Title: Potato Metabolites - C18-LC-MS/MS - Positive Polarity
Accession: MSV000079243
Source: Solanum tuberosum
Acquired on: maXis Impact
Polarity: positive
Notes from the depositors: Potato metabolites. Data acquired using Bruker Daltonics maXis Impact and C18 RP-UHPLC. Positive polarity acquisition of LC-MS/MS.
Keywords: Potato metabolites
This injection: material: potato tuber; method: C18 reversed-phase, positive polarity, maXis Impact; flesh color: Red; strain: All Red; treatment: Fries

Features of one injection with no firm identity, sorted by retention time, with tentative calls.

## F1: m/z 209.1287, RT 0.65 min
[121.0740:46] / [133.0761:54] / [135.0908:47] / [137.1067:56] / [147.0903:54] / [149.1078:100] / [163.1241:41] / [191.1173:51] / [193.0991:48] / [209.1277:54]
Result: Losses from the precursor: H2O to 191.1173, CH2O2 to 163.1241, C2H4O2 to 149.1078. The ion is C11H17N2O2+.

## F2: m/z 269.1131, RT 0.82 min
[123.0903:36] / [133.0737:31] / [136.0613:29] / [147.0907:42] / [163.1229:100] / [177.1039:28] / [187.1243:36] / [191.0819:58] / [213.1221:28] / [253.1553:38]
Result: Likely formula C12H16N2O5 ([M+H]+, ion C12H17N2O5+). Confidence 0.83.

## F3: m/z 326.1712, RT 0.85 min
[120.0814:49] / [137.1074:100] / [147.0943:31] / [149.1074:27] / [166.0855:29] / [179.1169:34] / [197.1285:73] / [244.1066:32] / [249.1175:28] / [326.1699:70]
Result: Losses from the precursor: C5H7NO3 to 197.1285. Fragments with one fitting formula: 137.1074 C8H13N2+, 120.0814 C8H10N+. Formula candidates: C15H24N3O5+ (77% of fragment height).

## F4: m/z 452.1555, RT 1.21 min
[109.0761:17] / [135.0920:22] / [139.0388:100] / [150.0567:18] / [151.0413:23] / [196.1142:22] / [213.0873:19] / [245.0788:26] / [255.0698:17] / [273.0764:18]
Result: Fragments with one fitting formula: 109.0761 C6H9N2+.

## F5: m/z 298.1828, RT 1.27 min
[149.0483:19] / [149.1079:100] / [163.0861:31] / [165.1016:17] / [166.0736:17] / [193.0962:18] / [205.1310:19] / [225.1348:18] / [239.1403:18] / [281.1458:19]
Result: Unassigned.

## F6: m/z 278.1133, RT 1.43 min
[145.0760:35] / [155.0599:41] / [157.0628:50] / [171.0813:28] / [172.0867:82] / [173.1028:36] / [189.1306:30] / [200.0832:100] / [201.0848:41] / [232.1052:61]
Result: Tentative composition C13H16N3O4+.

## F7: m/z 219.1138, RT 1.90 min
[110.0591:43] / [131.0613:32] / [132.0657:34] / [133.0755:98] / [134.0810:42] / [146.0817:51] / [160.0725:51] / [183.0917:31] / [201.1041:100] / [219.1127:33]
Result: Losses from the precursor: H2O to 201.1041, 2 H2O to 183.0917. Tentative composition C12H15N2O2+. Some main peaks are unassigned, so the spectrum may be mixed.

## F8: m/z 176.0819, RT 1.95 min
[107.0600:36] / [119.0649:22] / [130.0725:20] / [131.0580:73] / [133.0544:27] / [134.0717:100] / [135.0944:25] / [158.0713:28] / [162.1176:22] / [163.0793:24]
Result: Losses from the precursor: H2O to 158.0713, C2H2O to 134.0717. Likely formula C9H9N3O ([M+H]+, ion C9H10N3O+). Some main peaks are unassigned, so the spectrum may be mixed.
